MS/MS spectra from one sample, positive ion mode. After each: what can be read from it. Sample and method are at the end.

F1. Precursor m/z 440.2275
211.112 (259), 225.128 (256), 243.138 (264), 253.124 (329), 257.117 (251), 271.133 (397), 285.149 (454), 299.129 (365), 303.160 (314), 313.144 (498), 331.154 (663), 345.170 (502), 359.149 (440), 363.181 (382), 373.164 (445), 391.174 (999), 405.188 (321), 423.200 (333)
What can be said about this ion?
C22H34NO8+; most likely C22H30O8 as [M+NH4]+. No structure assigned. It comes off at 567 s.
Annotated peaks: 211.112 C15H15O+; 225.128 C16H17O+; 303.160 C18H23O4+ loss of C4H11NO4; 313.144 C19H21O4+ loss of C3H13NO4; 331.154 C19H23O5+ loss of C3H11NO3; 345.170 C20H25O5+ loss of C2H9NO3; 359.149 C20H23O6+ loss of C2H11NO2; 363.181 C20H27O6+ loss of C2H7NO2

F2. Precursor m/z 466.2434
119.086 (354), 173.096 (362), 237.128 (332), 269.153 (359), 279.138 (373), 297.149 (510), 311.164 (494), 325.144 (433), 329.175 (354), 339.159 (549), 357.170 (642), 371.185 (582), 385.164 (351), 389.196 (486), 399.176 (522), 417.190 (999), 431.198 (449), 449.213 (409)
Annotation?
C24H36NO8+; most likely C24H32O8 as [M+NH4]+. No structure assigned. It comes off at 579 s.
Annotated peaks: 119.086 C9H11+; 173.096 C12H13O+; 237.128 C17H17O+; 329.175 C20H25O4+ loss of C4H11NO4; 339.159 C21H23O4+ loss of C3H13NO4; 357.170 C21H25O5+ loss of C3H11NO3; 389.196 C22H29O6+ loss of C2H7NO2

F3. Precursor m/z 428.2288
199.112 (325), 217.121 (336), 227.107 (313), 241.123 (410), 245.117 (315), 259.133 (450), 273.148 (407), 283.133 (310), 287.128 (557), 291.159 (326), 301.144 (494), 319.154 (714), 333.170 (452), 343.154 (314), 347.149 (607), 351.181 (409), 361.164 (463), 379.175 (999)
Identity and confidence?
C21H34NO8+; most likely C21H30O8 as [M+NH4]+. No structure assigned. It comes off at 577 s.
Annotated peaks: 199.112 C14H15O+; 227.107 C15H15O2+; 283.133 C18H19O3+ loss of C3H15NO5; 301.144 C18H21O4+ loss of C3H13NO4; 319.154 C18H23O5+ loss of C3H11NO3; 333.170 C19H25O5+ loss of C2H9NO3; 343.154 C20H23O5+ loss of CH11NO3; 347.149 C19H23O6+ loss of C2H11NO2; 351.181 C19H27O6+ loss of C2H7NO2

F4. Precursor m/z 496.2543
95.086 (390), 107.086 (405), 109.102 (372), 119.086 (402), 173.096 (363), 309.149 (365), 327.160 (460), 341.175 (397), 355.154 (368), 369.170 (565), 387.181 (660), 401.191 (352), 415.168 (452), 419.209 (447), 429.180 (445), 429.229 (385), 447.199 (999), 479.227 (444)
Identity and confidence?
C25H38NO9+; most likely C25H34O9 as [M+NH4]+. No structure assigned. It comes off at 585 s.
Annotated peaks: 95.086 C7H11+; 107.086 C8H11+; 109.102 C8H13+; 119.086 C9H11+; 173.096 C12H13O+; 369.170 C22H25O5+ loss of C3H13NO4; 387.181 C22H27O6+ loss of C3H11NO3

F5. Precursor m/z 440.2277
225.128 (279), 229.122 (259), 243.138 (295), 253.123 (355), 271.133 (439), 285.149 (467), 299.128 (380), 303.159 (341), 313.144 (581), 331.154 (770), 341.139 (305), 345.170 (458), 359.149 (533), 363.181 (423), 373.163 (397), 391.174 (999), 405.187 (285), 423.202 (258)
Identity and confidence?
C22H34NO8+; most likely C22H30O8 as [M+NH4]+. No structure assigned. It comes off at 573 s.
Annotated peaks: 225.128 C16H17O+; 243.138 C16H19O2+ loss of C6H15NO6; 303.159 C18H23O4+ loss of C4H11NO4; 313.144 C19H21O4+ loss of C3H13NO4; 331.154 C19H23O5+ loss of C3H11NO3; 341.139 C20H21O5+ loss of C2H13NO3; 345.170 C20H25O5+ loss of C2H9NO3; 359.149 C20H23O6+ loss of C2H11NO2; 363.181 C20H27O6+ loss of C2H7NO2; 423.202 C22H31O8+ loss of NH3

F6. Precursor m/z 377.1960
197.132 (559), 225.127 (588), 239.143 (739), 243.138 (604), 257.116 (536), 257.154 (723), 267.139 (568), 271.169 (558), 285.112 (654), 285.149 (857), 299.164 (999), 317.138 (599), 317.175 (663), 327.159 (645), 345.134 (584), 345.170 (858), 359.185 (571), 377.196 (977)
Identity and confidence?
C21H29O6+; most likely C21H28O6 as [M+H]+. No structure assigned. It comes off at 569 s.
Annotated peaks: 197.132 C15H17+ loss of C6H12O6; 225.127 C16H17O+ loss of C5H12O5; 239.143 C17H19O+ loss of C4H10O5; 243.138 C16H19O2+ loss of C5H10O4; 257.154 C17H21O2+ loss of C4H8O4; 267.139 C18H19O2+ loss of C3H10O4; 271.169 C18H23O2+ loss of C3H6O4; 285.149 C18H21O3+ loss of C3H8O3; 299.164 C19H23O3+ loss of C2H6O3; 317.138 C18H21O5+ loss of C3H8O; 317.175 C19H25O4+ loss of C2H4O2; 327.159 C20H23O4+ loss of CH6O2; 345.170 C20H25O5+ loss of CH4O; 359.185 C21H27O5+ loss of H2O; 377.196 C21H29O6+ precursor

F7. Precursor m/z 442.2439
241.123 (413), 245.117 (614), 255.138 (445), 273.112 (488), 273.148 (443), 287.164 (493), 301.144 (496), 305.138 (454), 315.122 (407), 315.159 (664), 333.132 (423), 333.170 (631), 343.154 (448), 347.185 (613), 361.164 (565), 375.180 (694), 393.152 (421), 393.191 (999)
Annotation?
C22H36NO8+; most likely C22H32O8 as [M+NH4]+. No structure assigned. It comes off at 559 s.

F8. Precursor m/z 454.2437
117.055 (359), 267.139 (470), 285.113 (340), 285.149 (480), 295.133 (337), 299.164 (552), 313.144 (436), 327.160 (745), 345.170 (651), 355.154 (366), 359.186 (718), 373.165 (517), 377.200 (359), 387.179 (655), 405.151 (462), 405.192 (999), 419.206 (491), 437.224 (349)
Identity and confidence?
C23H36NO8+; most likely C23H32O8 as [M+NH4]+. No structure assigned. It comes off at 565 s.

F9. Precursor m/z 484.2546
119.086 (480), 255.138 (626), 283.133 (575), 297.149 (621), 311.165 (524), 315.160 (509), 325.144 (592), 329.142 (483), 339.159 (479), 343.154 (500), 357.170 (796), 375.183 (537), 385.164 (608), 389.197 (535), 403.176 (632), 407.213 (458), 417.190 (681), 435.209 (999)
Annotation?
C24H38NO9+; most likely C24H34O9 as [M+NH4]+. No structure assigned. It comes off at 569 s.

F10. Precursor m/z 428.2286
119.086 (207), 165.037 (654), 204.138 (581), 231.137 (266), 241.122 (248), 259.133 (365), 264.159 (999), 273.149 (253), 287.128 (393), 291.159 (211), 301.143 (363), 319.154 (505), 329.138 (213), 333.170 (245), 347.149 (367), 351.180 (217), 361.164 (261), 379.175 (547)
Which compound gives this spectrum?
Tentative composition C21H34NO8+. It comes off at 583 s.
Annotated peaks: 119.086 C9H11+; 204.138 C13H18NO+; 264.159 C15H22NO3+ loss of C6H12O5; 319.154 C18H23O5+ loss of C3H11NO3; 333.170 C19H25O5+ loss of C2H9NO3; 347.149 C19H23O6+ loss of C2H11NO2; 351.180 C19H27O6+ loss of C2H7NO2

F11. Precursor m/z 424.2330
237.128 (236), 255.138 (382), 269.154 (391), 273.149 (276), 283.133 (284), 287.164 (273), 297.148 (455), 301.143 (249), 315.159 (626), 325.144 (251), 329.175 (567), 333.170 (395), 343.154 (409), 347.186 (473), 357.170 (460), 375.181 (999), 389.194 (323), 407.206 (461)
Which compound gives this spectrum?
C22H34NO7+; most likely C22H30O7 as [M+NH4]+. No structure assigned. It comes off at 585 s.
Annotated peaks: 273.149 C17H21O3+ loss of C5H13NO4; 287.164 C18H23O3+ loss of C4H11NO4; 315.159 C19H23O4+ loss of C3H11NO3; 325.144 C20H21O4+ loss of C2H13NO3; 329.175 C20H25O4+ loss of C2H9NO3; 333.170 C19H25O5+ loss of C3H9NO2; 347.186 C20H27O5+ loss of C2H7NO2; 357.170 C21H25O5+ loss of CH9NO2; 375.181 C21H27O6+ loss of CH7NO

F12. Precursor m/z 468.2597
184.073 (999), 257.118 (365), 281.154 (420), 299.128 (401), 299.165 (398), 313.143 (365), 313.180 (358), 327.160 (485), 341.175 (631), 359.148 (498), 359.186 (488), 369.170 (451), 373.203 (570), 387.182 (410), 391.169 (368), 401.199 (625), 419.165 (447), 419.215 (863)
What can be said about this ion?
Unknown. It comes off at 576 s.

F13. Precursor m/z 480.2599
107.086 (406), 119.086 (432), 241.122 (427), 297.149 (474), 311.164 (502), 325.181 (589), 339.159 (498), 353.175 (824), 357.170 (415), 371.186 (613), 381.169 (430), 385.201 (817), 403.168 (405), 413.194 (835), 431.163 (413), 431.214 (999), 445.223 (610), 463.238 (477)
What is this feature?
Composition C25H38NO8+; not identified further. It comes off at 579 s.
Annotated peaks: 107.086 C8H11+; 119.086 C9H11+; 241.122 C16H17O2+; 353.175 C22H25O4+ loss of C3H13NO4; 371.186 C22H27O5+ loss of C3H11NO3; 385.201 C23H29O5+ loss of C2H9NO3; 445.223 C25H33O7+ loss of H2O + NH3

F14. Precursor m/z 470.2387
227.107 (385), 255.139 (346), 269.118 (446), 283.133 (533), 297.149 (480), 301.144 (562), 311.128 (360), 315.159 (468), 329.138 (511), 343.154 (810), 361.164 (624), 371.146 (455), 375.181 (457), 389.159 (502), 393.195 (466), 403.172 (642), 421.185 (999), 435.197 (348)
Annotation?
C23H36NO9+; most likely C23H32O9 as [M+NH4]+. No structure assigned. It comes off at 562 s.

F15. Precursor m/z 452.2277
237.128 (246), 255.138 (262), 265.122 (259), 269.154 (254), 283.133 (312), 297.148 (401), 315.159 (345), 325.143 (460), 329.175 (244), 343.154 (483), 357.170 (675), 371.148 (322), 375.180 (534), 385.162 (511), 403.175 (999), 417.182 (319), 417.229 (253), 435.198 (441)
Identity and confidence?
C23H34NO8+; most likely C23H30O8 as [M+NH4]+. No structure assigned. It comes off at 561 s.

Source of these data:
Source given for the study: environmental samples
Acquired on: Q Exactive
Study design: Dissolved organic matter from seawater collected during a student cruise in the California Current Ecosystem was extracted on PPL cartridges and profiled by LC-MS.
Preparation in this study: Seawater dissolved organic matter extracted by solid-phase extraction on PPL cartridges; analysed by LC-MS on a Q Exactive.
Material: seawater dissolved organic matter
Extract: solid-phase extraction, PPL cartridge
Setting: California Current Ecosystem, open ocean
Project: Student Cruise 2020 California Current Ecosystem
